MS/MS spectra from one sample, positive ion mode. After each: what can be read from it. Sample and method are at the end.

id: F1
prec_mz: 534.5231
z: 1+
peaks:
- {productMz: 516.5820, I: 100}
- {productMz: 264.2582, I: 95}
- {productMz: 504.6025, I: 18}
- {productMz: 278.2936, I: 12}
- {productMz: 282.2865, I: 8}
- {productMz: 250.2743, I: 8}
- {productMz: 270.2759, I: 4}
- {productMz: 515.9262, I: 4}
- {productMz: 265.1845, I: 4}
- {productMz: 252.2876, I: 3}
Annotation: Composition C35H68NO2+; not identified further. This scan alone may not settle the call. Much of the strong signal is not assigned to this ion. RT = 58.5 min

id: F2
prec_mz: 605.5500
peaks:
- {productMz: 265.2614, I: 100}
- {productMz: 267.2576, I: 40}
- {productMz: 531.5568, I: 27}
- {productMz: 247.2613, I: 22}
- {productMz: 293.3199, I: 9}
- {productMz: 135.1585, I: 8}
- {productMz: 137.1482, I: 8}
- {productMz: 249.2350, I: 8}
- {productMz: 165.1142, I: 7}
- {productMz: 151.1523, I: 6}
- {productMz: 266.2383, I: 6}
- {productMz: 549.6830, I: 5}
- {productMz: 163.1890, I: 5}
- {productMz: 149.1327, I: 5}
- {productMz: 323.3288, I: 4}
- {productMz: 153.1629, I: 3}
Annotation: Best ion formula, uncertain: C39H73O4+. Much of the strong signal is not assigned to this ion. RT = 59.9 min

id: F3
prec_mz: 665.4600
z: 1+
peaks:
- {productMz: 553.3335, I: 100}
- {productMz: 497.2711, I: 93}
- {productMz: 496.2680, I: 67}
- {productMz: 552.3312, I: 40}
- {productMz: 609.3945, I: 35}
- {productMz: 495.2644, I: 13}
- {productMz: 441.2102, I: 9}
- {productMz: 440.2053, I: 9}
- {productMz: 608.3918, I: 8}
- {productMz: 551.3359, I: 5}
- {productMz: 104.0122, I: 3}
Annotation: Best ion formula, uncertain: C42H64O4P+. The selected precursor is its M+2 isotope peak. RT = 59.8 min

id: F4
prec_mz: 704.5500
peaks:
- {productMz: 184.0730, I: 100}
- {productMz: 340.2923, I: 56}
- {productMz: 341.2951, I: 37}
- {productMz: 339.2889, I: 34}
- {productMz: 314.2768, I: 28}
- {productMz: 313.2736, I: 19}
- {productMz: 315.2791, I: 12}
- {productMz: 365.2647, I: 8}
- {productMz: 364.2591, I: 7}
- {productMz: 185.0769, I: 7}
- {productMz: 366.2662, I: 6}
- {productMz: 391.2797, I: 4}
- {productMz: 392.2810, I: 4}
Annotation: Best ion formula, uncertain: C39H77NO7P+. The selected precursor is its M+2 isotope peak. Confidence 0.54. RT = 58.8 min

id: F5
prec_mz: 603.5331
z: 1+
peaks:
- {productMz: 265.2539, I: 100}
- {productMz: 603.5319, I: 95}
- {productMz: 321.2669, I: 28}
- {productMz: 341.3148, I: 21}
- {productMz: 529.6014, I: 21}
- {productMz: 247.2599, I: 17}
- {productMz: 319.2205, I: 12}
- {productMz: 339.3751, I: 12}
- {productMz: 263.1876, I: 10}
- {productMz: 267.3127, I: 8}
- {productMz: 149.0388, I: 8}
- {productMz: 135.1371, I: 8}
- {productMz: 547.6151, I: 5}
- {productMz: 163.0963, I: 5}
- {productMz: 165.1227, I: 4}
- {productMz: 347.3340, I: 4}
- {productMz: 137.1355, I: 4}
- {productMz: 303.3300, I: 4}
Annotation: Best ion formula, uncertain: C39H71O4+. RT = 58.5 min

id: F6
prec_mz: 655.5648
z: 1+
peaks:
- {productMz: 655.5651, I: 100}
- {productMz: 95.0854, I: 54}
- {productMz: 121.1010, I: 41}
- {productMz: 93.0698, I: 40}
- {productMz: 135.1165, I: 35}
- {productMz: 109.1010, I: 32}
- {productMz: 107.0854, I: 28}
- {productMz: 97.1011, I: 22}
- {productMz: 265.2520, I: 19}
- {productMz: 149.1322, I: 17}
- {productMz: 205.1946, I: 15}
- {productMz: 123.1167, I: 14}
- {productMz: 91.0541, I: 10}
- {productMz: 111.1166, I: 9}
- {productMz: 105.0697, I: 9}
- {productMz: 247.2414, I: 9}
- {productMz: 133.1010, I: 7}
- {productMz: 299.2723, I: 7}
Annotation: Likely formula C43H76O5 ([M+H-H2O]+, ion C43H75O4+). Confidence 0.75. RT = 59.7 min.
Assigned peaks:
655.5651: C43H75O4+ precursor
299.2723: C22H35+
265.2520: C18H33O+
247.2414: C18H31+
205.1946: C15H25+
149.1322: C11H17+
135.1165: C10H15+
133.1010: C10H13+
123.1167: C9H15+
121.1010: C9H13+
111.1166: C8H15+
109.1010: C8H13+
107.0854: C8H11+
105.0697: C8H9+
97.1011: C7H13+
95.0854: C7H11+
93.0698: C7H9+
91.0541: C7H7+

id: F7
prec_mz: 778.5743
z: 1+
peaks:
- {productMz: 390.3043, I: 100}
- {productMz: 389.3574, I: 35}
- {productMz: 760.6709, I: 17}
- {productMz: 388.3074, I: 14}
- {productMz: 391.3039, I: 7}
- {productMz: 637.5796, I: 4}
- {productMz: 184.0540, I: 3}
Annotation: Composition C45H81NO7P+; not identified further. This scan alone may not settle the call. Confidence 0.94. RT = 59.2 min

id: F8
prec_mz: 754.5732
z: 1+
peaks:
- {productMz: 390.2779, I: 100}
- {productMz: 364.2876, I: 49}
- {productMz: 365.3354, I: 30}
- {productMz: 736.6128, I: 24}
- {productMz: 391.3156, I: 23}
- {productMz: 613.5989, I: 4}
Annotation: Best ion formula, uncertain: C43H81NO7P+. Confidence 0.74. RT = 60.5 min

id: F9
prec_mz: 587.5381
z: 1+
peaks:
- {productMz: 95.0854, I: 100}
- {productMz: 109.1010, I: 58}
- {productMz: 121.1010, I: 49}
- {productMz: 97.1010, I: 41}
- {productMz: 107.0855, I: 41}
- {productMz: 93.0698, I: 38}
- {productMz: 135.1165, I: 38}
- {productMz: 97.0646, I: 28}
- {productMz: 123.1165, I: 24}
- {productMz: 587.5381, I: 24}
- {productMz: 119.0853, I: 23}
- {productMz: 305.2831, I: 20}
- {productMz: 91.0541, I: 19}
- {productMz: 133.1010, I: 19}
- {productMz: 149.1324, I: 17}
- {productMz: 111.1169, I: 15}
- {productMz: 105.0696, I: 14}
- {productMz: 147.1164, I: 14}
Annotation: Best ion formula, uncertain: C39H71O3+. Confidence 0.71. RT = 59.1 min.
Assigned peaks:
587.5381: C39H71O3+ precursor
305.2831: C21H37O+
149.1324: C11H17+
147.1164: C11H15+
135.1165: C10H15+
133.1010: C10H13+
123.1165: C9H15+
121.1010: C9H13+
119.0853: C9H11+
111.1169: C8H15+
109.1010: C8H13+
107.0855: C8H11+
105.0696: C8H9+
97.1010: C7H13+
97.0646: C6H9O+
95.0854: C7H11+
93.0698: C7H9+
91.0541: C7H7+

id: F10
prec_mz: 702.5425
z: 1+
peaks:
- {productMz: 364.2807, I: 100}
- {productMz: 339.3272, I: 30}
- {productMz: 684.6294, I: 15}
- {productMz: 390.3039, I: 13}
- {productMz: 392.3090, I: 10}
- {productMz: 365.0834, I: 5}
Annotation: Composition C39H77NO7P+; not identified further. This scan alone may not settle the call. RT = 59.7 min

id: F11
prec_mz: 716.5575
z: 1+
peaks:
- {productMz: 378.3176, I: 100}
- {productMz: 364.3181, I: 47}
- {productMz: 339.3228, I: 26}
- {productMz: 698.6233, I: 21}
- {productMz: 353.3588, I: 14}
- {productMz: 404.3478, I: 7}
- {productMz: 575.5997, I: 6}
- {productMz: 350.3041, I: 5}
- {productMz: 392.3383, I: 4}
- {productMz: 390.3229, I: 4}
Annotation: Likely formula C40H78NO7P ([M+H]+, ion C40H79NO7P+). This scan alone may not settle the call. Confidence 0.93. RT = 60.3 min.
Assigned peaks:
378.3176: C27H40N+
364.3181: C23H42NO2+
350.3041: C22H40NO2+

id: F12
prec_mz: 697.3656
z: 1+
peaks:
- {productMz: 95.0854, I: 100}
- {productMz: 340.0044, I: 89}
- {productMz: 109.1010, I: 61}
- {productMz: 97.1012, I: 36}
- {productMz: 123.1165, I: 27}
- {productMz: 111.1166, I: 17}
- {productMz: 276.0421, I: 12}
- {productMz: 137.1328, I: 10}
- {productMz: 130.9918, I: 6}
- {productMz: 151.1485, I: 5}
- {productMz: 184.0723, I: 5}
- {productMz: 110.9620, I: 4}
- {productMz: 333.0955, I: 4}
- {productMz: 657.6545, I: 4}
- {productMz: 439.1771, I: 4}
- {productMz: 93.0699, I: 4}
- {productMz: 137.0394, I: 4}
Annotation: By mass alone: 137.1328 C10H17+, 123.1165 C9H15+, 111.1166 C8H15+, 109.1010 C8H13+, 97.1012 C7H13+, 95.0854 C7H11+. Tentative formulas, best first: C36H54N2NaO10+ (score 0.14, explains 90%). RT = 60.3 min

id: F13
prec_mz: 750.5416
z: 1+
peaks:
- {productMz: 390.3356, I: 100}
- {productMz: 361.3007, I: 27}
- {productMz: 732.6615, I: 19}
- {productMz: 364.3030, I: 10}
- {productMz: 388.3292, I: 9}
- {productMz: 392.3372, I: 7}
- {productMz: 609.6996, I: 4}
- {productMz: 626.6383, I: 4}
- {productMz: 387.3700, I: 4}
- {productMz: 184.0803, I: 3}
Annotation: Tentatively the lipid PE 38:4 (C43H78NO8P, [M+H-H2O]+). Confidence 0.70. RT = 58.1 min.
Assigned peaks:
390.3356: C25H44NO2+

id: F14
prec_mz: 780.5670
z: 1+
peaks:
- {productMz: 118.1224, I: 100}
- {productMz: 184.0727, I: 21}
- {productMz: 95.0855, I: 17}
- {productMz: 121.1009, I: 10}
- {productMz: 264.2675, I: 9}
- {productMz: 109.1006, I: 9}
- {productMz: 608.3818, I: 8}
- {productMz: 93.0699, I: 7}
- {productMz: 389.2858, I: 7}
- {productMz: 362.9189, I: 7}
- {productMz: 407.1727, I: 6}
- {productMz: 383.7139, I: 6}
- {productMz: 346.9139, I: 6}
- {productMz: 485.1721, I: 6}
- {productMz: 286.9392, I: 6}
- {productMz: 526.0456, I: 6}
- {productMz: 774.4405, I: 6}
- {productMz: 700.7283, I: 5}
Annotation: By mass alone: 121.1009 C9H13+, 118.1224 C6H16NO+, 109.1006 C8H13+, 95.0855 C7H11+, 93.0699 C7H9+. RT = 60.0 min

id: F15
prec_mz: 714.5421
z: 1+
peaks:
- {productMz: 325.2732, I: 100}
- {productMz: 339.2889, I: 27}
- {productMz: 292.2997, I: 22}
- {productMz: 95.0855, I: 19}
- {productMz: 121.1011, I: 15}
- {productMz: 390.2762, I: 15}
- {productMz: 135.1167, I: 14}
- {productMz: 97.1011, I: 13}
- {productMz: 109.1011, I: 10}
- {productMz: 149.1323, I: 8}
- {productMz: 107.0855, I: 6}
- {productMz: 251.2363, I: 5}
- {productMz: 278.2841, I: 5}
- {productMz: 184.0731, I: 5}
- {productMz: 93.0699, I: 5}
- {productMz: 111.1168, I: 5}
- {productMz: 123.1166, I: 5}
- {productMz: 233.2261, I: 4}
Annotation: Likely formula C40H76NO7P ([M+H]+, ion C40H77NO7P+). Likely class: Glycerophospholipids. Confidence 0.99. RT = 57.9 min.
Assigned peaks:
339.2889: C21H39O3+
325.2732: C20H37O3+
292.2997: C20H38N+
278.2841: C19H36N+
251.2363: C17H31O+
233.2261: C17H29+
184.0731: C5H15NO4P+
149.1323: C11H17+
135.1167: C10H15+
123.1166: C9H15+
121.1011: C9H13+
111.1168: C8H15+
109.1011: C8H13+
107.0855: C8H11+
97.1011: C7H13+
95.0855: C7H11+
93.0699: C7H9+

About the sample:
Organism or sample type: Homo sapiens
Instrument: LTQ Orbitrap Velos
Material: primary human airway epithelial cells
Extract: MPLEx chloroform/methanol, lipid phase
Treatment: icMERS-CoV infection
Time: 0 h
Method: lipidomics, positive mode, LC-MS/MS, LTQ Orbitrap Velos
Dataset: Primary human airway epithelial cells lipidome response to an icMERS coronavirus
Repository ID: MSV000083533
